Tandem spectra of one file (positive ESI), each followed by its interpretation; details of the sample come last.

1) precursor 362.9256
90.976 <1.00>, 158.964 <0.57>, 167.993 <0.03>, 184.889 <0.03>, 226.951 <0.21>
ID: Reads as inorganic or metal-containing ion. Retention time: 12.1 min.

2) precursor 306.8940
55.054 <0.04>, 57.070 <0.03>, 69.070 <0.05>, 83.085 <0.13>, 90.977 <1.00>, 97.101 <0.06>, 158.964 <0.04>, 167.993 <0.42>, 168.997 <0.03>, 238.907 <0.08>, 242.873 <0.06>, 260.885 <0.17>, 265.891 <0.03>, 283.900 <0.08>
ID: Reads as inorganic or metal-containing ion. A better scan would help confirm this. Retention time: 12.1 min.

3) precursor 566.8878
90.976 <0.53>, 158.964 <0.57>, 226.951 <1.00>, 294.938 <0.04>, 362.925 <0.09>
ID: Reads as inorganic or metal-containing ion. Retention time: 12.1 min.

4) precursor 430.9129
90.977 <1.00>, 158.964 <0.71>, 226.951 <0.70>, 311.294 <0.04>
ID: Reads as salt cluster ion (C6H6O12Na7+). Retention time: 12.1 min.

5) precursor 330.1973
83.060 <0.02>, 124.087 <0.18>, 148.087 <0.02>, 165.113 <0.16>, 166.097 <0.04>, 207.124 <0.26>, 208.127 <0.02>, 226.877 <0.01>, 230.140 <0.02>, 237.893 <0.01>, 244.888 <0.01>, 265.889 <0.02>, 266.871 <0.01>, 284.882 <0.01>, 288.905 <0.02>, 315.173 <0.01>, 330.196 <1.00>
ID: Small ions: 166.097 C8H12N3O+, 165.113 C8H13N4+, 148.087 C8H10N3+, 124.087 C6H10N3+, 83.060 C4H7N2+. Retention time: 12.1 min.

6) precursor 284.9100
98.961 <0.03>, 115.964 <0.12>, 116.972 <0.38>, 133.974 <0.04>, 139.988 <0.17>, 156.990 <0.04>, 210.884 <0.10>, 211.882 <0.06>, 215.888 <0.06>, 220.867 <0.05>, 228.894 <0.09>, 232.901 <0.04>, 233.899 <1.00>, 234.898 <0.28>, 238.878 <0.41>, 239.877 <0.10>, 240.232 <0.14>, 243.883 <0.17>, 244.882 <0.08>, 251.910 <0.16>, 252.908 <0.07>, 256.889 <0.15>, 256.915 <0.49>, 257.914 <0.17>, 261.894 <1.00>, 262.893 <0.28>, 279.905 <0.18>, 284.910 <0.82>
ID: Reads as inorganic or metal-containing ion. Retention time: 12.1 min.

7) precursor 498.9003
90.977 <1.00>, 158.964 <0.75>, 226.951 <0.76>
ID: Reads as salt cluster ion (C7H3O10F6Na6+). Retention time: 12.1 min.

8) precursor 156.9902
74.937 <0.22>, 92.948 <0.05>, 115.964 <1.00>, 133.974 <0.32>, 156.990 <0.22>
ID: Reads as inorganic or metal-containing ion. Retention time: 12.1 min.

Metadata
Source given for the study: built environment
Instrument: Q Exactive
Preparation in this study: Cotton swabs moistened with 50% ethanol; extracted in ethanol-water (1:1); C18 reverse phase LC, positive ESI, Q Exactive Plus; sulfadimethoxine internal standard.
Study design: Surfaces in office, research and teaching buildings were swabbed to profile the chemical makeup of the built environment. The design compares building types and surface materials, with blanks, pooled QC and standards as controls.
Extract: 50% ethanol
Setting: research building
Method: C18 positive ESI Q Exactive Plus
Material: linoleum surface swab
Surface location: floor_by_exit
Study: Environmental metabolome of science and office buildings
Tags: built environment
